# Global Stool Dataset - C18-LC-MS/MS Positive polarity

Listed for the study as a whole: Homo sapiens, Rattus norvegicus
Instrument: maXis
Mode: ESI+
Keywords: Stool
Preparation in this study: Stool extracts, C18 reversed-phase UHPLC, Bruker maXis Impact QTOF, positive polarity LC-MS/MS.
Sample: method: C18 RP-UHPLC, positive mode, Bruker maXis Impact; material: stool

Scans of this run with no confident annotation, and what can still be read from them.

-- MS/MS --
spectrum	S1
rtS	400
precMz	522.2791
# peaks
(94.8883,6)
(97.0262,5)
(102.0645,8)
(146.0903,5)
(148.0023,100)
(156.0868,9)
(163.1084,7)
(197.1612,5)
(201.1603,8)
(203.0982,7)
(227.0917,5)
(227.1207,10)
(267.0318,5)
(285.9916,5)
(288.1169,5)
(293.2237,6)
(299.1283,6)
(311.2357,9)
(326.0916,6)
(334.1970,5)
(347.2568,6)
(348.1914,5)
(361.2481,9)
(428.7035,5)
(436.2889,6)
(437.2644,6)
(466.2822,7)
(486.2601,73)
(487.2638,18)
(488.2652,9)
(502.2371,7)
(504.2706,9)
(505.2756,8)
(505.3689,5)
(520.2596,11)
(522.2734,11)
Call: Tentative composition C26H45NNaO6S+. A better scan would help confirm this. (p = 0.83).
Peak formulas, by exact mass: 97.0262 = C3H6NaO2+; 163.1084 = C9H16NaO+; 288.1169 = C14H19NNaO4+; 504.2706 = C26H43NNaO5S+ (H2O lost)
Candidates for C26H45NO6S [M+Na]+, with the chance of each: 0.17 Taurodeoxycholic acid, CC(CCC(=O)NCCS(=O)(=O)O)C1CCC2C3CCC4CC(O)CCC4(C)C3CC(O)C12C; 0.83 none of these

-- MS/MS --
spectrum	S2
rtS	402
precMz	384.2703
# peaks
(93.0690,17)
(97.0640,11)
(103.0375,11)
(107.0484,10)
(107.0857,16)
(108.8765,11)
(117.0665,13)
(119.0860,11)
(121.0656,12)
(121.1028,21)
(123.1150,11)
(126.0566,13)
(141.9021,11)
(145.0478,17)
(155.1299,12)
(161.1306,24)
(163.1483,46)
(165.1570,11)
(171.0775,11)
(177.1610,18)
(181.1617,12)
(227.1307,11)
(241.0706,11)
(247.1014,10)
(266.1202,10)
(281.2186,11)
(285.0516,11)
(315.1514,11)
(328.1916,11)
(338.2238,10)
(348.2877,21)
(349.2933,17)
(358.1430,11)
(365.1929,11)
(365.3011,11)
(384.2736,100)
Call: Tentative composition C21H38NO5+. A better scan would help confirm this.

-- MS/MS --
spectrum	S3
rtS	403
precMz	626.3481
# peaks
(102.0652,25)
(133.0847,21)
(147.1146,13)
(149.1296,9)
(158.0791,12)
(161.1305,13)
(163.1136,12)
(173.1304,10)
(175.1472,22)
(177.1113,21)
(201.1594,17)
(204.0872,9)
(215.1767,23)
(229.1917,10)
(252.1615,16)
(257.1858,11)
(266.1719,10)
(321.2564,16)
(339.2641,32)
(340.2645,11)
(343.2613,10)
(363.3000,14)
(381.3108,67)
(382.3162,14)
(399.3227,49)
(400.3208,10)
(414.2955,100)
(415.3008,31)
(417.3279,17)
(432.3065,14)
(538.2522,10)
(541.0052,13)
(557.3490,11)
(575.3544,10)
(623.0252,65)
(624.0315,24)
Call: Likely formula C32H51NO11 ([M+H]+, ion C32H52NO11+). Likely class: Steroids and steroid derivatives. (p = 0.89).
Peak formulas, by exact mass: 133.0847 = C6H13O3+; 158.0791 = C7H12NO3+; 161.1305 = C12H17+; 173.1304 = C13H17+; 175.1472 = C13H19+; 177.1113 = C8H17O4+; 204.0872 = C8H14NO5+; 215.1767 = C16H23+; 321.2564 = C24H33+; 339.2641 = C24H35O+; 343.2613 = C23H35O2+; 363.3000 = C27H39+; 381.3108 = C27H41O+; 399.3227 = C27H43O2+; 400.3208 = C26H42NO2+
Candidates for C32H51NO11 [M+H]+, with the chance of each: 0.23 Glycochenodeoxycholic acid 3-glucuronide, CC(CCC(=O)NCC(=O)O)C1CCC2C3C(O)CC4CC(OC5OC(C(=O)O)C(O)C(O)C5O)CCC4(C)C3CCC12C; 0.13 CC(CCC(=O)NCC(=O)O)C1CCC2C3CCC4CC(OC5OC(C(=O)O)C(O)C(O)C5O)CCC4(C)C3CC(O)C12C (in silico); 0.64 none of these
